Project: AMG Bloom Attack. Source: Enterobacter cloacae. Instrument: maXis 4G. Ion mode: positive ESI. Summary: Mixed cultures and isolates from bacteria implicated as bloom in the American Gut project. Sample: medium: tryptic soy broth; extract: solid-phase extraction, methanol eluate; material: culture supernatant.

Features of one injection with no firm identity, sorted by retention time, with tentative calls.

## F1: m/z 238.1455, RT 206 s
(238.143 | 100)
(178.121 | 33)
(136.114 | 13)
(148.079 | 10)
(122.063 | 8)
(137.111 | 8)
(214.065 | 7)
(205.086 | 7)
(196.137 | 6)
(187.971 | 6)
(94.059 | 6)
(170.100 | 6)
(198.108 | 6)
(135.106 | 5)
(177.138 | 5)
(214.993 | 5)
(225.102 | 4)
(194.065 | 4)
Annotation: Composition C13H20NO3+; not identified further. This scan alone may not settle the call.

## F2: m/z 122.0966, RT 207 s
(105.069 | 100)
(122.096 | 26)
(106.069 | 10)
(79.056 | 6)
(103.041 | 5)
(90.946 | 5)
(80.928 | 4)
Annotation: Composition C8H12N+; not identified further. Class: Benzene and substituted derivatives. This scan alone may not settle the call. Confidence 0.97.
Peak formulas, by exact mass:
  105.069 C8H9+
  122.096 precursor

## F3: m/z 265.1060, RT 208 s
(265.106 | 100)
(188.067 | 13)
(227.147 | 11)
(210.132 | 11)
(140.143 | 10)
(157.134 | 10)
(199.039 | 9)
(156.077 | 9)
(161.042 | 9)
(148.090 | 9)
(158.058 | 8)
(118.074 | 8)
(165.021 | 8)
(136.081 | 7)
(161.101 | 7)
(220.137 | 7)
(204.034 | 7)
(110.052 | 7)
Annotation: By mass alone: 157.134 C8H17N2O+. Formula: undetermined. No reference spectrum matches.

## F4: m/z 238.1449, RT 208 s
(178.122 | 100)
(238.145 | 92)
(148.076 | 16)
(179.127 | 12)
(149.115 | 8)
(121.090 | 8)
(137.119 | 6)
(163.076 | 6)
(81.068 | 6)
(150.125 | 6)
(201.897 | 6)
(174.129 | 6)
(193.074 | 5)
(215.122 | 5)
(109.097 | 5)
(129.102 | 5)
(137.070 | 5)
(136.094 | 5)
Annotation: Likely formula C13H19NO3 ([M+H]+, ion C13H20NO3+). This scan alone may not settle the call. Confidence 0.83.
Peak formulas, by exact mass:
  81.068 C6H9+
  148.076 C9H10NO+
  163.076 C10H11O2+
  174.129 C12H16N+
  178.122 C11H16NO+
  238.145 precursor

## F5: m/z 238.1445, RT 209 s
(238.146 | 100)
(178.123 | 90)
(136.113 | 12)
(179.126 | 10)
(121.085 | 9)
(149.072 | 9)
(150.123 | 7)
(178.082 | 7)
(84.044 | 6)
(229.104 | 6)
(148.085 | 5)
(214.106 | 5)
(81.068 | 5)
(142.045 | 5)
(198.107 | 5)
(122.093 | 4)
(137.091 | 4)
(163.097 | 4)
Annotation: Precursor loses C2H4O2 to 178.123. Tentative formulas, best first: C13H20NO3+ (39% of fragment height). Top candidate: [M+H]+ of C13H19NO3. Assuming C13H20NO3+: fragment formulas: 178.123 C11H16NO+, 136.113 C9H14N+, 121.085 C5H13O3+, 84.044 C4H6NO+, 81.068 C6H9+. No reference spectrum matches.

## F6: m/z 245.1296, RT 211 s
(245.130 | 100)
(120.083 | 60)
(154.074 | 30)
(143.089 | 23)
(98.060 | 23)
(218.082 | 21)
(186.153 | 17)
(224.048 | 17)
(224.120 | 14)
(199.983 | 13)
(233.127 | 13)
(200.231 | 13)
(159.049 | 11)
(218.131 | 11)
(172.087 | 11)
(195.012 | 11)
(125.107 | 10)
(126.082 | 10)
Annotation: Composition C14H17N2O2+; not identified further. This scan alone may not settle the call. Some main peaks are unassigned, so the spectrum may be mixed.

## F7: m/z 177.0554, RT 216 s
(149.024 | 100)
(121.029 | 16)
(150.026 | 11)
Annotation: Tentatively Monoethyl phthalate, CCOC(=O)c1ccccc1C(=O)O (C10H10O4, [M+H-H2O]+). Class: Benzene and substituted derivatives. Confidence 0.60.
Ranked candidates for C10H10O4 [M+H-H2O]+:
  60% Monoethyl phthalate, CCOC(=O)c1ccccc1C(=O)O
  40% none of these
Peak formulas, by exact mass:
  121.029 C7H5O2+
  149.024 C8H5O3+

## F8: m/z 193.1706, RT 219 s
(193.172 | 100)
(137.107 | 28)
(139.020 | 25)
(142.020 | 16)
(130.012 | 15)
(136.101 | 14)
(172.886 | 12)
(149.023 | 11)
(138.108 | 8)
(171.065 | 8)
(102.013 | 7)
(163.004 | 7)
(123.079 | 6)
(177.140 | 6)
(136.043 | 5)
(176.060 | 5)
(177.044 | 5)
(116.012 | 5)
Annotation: Precursor loses C4H8 to 137.107. Formula: undetermined. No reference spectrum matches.

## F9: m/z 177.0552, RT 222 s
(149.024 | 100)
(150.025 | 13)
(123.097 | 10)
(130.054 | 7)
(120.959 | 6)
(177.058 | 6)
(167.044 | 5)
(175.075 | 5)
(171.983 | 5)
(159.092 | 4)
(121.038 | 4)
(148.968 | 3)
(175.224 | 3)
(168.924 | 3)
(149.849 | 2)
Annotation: Tentatively Monoethyl phthalate, CCOC(=O)c1ccccc1C(=O)O (C10H10O4, [M+H-H2O]+). This scan alone may not settle the call. Confidence 0.70.
Ranked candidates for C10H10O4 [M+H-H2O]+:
  70% Monoethyl phthalate, CCOC(=O)c1ccccc1C(=O)O
  30% none of these
Peak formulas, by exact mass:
  149.024 C8H5O3+

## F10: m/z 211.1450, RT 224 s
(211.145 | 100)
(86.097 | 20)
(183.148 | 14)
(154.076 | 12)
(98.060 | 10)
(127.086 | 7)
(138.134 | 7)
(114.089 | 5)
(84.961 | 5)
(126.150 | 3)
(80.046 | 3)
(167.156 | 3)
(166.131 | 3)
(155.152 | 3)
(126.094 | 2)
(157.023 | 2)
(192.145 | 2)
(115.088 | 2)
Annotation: [M+H]+ of C11H18N2O2; a weak lead is Cyclo(proline-leucine), CC(C)CC1NC(=O)C2CCCN2C1=O or something close to it. Class: Carboxylic acids and derivatives. Confidence 0.59.
Ranked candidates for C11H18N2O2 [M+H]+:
  59% Cyclo(proline-leucine), CC(C)CC1NC(=O)C2CCCN2C1=O
  4% CCCCC1NC(=O)C2CCCN2C1=O
  37% none of these
Peak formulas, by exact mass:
  86.097 C5H12N+
  98.060 C5H8NO+
  127.086 C6H11N2O+
  155.152 C9H19N2+
  183.148 C10H19N2O+
  211.145 precursor

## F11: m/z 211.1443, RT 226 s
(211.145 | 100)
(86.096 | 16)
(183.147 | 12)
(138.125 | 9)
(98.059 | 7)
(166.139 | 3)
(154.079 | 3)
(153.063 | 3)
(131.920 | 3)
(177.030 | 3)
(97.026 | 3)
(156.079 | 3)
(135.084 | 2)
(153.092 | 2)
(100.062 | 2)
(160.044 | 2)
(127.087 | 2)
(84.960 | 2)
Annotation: Composition C11H19N2O2+; not identified further.

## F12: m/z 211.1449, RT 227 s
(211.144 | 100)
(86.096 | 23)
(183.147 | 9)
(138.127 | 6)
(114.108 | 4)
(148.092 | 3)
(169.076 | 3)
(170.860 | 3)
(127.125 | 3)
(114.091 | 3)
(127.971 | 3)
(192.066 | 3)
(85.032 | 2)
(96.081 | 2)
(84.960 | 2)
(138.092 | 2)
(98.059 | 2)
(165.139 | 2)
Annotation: Likely formula C11H18N2O2 ([M+H]+, ion C11H19N2O2+). Class: Carboxylic acids and derivatives. Confidence 0.84.
Ranked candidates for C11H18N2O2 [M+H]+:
  21% Cyclo(proline-leucine), CC(C)CC1NC(=O)C2CCCN2C1=O
  5% CCCCC1NC(=O)C2CCCN2C1=O
  74% none of these
Peak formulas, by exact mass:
  86.096 C5H12N+
  96.081 C6H10N+
  98.059 C5H8NO+
  114.091 C6H12NO+
  138.092 C8H12NO+
  138.127 C9H16N+
  165.139 C10H17N2+
  183.147 C10H19N2O+
  211.144 precursor

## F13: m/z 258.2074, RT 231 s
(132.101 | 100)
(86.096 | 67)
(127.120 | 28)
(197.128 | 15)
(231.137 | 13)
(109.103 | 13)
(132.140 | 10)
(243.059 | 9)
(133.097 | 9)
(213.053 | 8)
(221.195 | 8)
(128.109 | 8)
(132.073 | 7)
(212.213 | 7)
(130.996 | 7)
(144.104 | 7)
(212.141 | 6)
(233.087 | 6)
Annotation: [M+H]+ of C14H27NO3; a weak lead is Leu-C8:0, CCCCCCCC(=O)NC(CC(C)C)C(=O)O or something close to it. Class: Carboxylic acids and derivatives. Confidence 0.58.
Ranked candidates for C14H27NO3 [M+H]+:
  21% Leu-C8:0, CCCCCCCC(=O)NC(CC(C)C)C(=O)O
  6% 2-(octanoylamino)hexanoic acid, CCCCCCCC(=O)NC(CCCC)C(=O)O
  73% none of these
Peak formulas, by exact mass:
  86.096 C5H12N+
  132.101 C6H14NO2+

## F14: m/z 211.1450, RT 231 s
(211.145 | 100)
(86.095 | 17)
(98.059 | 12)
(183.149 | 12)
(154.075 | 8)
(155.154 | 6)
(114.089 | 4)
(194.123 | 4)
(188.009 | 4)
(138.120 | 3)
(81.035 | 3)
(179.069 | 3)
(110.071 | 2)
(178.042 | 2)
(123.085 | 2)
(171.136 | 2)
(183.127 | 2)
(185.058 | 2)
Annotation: [M+H]+ of C11H18N2O2; a weak lead is Cyclo(proline-leucine), CC(C)CC1NC(=O)C2CCCN2C1=O or something close to it. Class: Carboxylic acids and derivatives. Confidence 0.57.
Ranked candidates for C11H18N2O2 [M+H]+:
  57% Cyclo(proline-leucine), CC(C)CC1NC(=O)C2CCCN2C1=O
  3% CCCCC1NC(=O)C2CCCN2C1=O
  40% none of these
Peak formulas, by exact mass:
  81.035 C5H5O+
  86.095 C5H12N+
  98.059 C5H8NO+
  155.154 C9H19N2+
  171.136 C10H19O2+
  183.149 C10H19N2O+
  211.145 precursor

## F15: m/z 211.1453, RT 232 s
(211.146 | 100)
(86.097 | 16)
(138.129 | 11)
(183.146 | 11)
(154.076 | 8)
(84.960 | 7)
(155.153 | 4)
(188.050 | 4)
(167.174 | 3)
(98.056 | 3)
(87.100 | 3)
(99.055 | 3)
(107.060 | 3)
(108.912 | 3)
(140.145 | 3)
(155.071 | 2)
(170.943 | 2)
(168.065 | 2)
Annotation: By mass alone: 138.129 C9H16N+, 99.055 C4H7N2O+, 86.097 C5H12N+. Possible markers: 86.097 (leucine or isoleucine immonium). Formula: undetermined. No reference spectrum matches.

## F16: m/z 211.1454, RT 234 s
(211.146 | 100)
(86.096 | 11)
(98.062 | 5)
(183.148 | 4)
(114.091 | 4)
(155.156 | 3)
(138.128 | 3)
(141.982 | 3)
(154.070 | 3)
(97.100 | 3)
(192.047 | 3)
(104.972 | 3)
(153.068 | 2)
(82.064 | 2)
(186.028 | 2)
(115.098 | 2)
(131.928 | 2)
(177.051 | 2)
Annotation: [M+H]+ of C11H18N2O2; a weak lead is Cyclo(proline-leucine), CC(C)CC1NC(=O)C2CCCN2C1=O or something close to it.

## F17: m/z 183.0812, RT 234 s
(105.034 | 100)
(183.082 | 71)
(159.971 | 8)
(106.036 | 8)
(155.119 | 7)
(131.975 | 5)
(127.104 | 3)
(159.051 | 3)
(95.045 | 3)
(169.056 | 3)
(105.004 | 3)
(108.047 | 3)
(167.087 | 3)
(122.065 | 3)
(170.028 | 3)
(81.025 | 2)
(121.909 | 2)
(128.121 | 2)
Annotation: Precursor loses C6H6 to 105.034. Tentative formulas, best first: C13H11O+ (22% of fragment height). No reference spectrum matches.

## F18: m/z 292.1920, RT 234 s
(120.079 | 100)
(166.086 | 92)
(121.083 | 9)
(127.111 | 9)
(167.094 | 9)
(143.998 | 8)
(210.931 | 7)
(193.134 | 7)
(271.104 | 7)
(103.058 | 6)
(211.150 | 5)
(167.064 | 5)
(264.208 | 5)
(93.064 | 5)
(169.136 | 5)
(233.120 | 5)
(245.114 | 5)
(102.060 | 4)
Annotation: Likely formula C17H25NO3 ([M+H]+, ion C17H26NO3+). This scan alone may not settle the call. Confidence 0.90.
Ranked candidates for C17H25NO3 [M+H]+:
  19% Phe-C8:0, CCCCCCCC(=O)NC(Cc1ccccc1)C(=O)O
  3% CC(C)CCCCC(=O)NC(Cc1ccccc1)C(=O)O (in silico)
  78% none of these
Peak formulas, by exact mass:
  120.079 C8H10N+
  127.111 C8H15O+
  166.086 C9H12NO2+

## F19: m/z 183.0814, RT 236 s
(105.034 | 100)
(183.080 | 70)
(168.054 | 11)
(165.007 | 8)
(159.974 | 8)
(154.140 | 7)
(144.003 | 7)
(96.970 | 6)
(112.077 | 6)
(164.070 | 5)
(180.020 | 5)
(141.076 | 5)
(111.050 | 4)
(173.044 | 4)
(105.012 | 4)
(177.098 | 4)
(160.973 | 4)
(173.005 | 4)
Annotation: Tentatively Benzophenone, O=C(c1ccccc1)c1ccccc1 (C13H10O, [M+H]+). Confidence 0.61.
Ranked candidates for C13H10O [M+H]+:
  61% Benzophenone, O=C(c1ccccc1)c1ccccc1
  39% none of these
Peak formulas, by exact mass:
  105.034 C7H5O+
  183.080 precursor

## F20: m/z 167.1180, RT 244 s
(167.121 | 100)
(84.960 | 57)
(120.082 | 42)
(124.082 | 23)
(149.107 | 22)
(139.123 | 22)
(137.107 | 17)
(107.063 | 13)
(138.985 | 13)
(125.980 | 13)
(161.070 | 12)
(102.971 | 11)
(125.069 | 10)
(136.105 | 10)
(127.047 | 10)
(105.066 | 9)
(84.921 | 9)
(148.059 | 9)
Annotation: Precursor loses H2O to 149.107, CO to 139.123, CH2O to 137.107, C3H6 to 125.069. By mass alone: 139.123 C8H15N2+. Formula: undetermined. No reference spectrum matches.

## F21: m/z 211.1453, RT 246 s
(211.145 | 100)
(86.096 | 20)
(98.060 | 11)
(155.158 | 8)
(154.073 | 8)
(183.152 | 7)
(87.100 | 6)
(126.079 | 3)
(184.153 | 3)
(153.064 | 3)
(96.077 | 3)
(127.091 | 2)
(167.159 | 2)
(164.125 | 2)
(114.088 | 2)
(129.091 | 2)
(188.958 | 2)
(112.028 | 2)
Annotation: [M+H]+ of C11H18N2O2; a weak lead is Cyclo(proline-leucine), CC(C)CC1NC(=O)C2CCCN2C1=O or something close to it. Class: Carboxylic acids and derivatives. Confidence 0.65.
Ranked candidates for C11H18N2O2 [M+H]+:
  43% Cyclo(proline-leucine), CC(C)CC1NC(=O)C2CCCN2C1=O
  6% CCCCC1NC(=O)C2CCCN2C1=O
  51% none of these
Peak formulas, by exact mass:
  86.096 C5H12N+
  98.060 C5H8NO+
  129.091 C7H13O2+
  153.064 C7H9N2O2+
  211.145 precursor

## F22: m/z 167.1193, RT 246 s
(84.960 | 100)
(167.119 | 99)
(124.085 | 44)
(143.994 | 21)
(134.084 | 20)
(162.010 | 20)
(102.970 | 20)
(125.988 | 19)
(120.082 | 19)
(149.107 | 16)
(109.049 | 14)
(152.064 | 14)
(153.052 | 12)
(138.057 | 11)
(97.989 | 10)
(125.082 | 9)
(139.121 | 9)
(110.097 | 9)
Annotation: Tentative composition C9H15N2O+. This scan alone may not settle the call. Some main peaks are unassigned, so the spectrum may be mixed.

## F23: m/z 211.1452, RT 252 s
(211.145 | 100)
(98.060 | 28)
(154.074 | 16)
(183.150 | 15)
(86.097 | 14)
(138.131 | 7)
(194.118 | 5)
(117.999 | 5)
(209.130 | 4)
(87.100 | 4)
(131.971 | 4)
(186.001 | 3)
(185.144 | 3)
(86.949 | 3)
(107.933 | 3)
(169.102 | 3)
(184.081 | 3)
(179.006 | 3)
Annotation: [M+H]+ of C11H18N2O2; a weak lead is Cyclo(proline-leucine), CC(C)CC1NC(=O)C2CCCN2C1=O or something close to it. Class: Carboxylic acids and derivatives. Confidence 0.65.
Ranked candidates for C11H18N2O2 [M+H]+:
  43% Cyclo(proline-leucine), CC(C)CC1NC(=O)C2CCCN2C1=O
  57% none of these
Peak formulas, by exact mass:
  86.097 C5H12N+
  98.060 C5H8NO+
  183.150 C10H19N2O+
  194.118 C11H16NO2+
  211.145 precursor

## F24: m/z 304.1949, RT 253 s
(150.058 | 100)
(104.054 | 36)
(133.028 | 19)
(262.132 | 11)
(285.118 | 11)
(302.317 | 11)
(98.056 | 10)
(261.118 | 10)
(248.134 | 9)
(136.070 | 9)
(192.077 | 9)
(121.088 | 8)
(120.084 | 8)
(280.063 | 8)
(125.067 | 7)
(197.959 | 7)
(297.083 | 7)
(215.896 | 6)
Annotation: Likely 2-(decanoylamino)-4-methylsulfanylbutanoic acid, CCCCCCCCCC(=O)NC(CCSC)C(=O)O or a close isomer (C15H29NO3S, [M+H]+). Class: Carboxylic acids and derivatives. Confidence 0.75.
Ranked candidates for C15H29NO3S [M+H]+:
  43% 2-(decanoylamino)-4-methylsulfanylbutanoic acid, CCCCCCCCCC(=O)NC(CCSC)C(=O)O
  57% none of these
Peak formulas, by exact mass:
  104.054 C4H10NS+
  120.084 C5H14NS+
  150.058 C5H12NO2S+

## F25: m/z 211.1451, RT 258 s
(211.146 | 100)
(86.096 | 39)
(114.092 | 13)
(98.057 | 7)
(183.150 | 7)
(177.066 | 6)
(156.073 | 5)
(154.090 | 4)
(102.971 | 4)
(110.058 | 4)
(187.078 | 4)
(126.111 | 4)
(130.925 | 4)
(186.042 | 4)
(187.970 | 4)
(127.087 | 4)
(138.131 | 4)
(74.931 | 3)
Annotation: [M+H]+ of C11H18N2O2; a weak lead is Cyclo(proline-leucine), CC(C)CC1NC(=O)C2CCCN2C1=O or something close to it. Class: Carboxylic acids and derivatives. Confidence 0.55.
Ranked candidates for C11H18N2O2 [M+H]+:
  34% Cyclo(proline-leucine), CC(C)CC1NC(=O)C2CCCN2C1=O
  4% CCCCC1NC(=O)C2CCCN2C1=O
  62% none of these
Peak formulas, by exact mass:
  86.096 C5H12N+
  110.058 C6H8NO+
  114.092 C6H12NO+
  127.087 C6H11N2O+
  183.150 C10H19N2O+
  211.146 precursor
